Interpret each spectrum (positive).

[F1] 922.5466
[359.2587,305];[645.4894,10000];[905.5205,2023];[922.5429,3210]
Best ion formula, uncertain: C49H81NO13P+. tR 4.4 min.
Assigned peaks: 922.5429 = C49H81NO13P+ (precursor); 905.5205 = C49H78O13P+ loss of NH3

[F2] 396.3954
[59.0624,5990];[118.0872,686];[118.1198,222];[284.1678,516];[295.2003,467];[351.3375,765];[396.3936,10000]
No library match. Formula: undetermined. Precursor loses C2H7N to 351.3375. By mass alone: 118.0872 C5H12NO2+. tR 4.5 min.

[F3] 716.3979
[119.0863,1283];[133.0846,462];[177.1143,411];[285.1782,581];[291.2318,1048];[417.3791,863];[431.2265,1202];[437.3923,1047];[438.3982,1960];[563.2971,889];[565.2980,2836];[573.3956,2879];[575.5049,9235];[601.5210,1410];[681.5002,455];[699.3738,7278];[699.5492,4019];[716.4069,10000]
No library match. Formula: undetermined. Precursor loses NH3 to 699.3738. By mass alone: 119.0863 C9H11+. tR 4.2 min.

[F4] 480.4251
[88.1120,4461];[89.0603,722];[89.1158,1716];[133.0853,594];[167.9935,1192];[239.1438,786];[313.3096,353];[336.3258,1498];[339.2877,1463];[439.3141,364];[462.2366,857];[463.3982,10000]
Best ion formula, uncertain: C26H58NO6+. tR 3.6 min.
Assigned peaks: 463.3982 = C26H55O6+ loss of NH3

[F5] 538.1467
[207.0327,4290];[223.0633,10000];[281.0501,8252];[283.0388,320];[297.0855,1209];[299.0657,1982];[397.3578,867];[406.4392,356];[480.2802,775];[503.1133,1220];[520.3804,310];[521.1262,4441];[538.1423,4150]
Reads as siloxane background ion. tR 4.4 min.

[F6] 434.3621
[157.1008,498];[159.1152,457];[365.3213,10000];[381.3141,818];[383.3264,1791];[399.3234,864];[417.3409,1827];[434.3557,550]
Ion formula C27H48NO3+; adduct and structure open. tR 3.8 min.

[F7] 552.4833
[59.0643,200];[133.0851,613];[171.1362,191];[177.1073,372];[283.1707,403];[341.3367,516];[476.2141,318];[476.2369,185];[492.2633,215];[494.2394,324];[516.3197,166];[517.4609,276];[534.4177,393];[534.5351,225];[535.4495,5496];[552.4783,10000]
Best ion formula, uncertain: C30H66NO7+. This scan alone may not settle the call. tR 4.5 min.

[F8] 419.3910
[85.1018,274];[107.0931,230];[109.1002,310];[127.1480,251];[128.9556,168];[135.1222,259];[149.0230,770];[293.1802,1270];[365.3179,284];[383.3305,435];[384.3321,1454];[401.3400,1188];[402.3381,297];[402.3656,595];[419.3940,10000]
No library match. Formula: undetermined. Precursor loses NH3 to 402.3656. By mass alone: 127.1480 C9H19+, 85.1018 C6H13+. tR 3.7 min.

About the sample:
Organism: Aedes albopictus
Method: QTOF positive mode
Material: eggs
Treatment: long day photoperiod (16h light:8h dark), non-diapause
Time: 11 days post-oviposition
Title: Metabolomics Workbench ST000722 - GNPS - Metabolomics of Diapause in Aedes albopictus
Tags: Metabolomics Workbench, ST000722, MS analysis
